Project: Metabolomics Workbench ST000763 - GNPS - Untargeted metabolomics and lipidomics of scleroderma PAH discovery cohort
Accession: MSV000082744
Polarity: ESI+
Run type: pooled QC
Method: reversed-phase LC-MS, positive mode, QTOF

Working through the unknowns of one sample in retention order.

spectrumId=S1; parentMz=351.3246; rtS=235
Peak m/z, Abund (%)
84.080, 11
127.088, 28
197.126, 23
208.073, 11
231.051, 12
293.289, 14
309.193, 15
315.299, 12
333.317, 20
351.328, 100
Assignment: Low-mass fragments fit 84.080 C5H10N+.

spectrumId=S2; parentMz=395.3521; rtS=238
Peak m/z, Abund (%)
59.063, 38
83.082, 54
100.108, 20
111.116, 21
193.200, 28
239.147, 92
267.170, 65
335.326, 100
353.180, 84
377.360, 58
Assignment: Low-mass fragments fit 111.116 C8H15+.

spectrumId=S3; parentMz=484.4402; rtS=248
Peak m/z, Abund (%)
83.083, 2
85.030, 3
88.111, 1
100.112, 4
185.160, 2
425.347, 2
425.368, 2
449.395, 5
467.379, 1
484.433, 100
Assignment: The ion is C29H58NO4+. This scan alone may not settle the call.
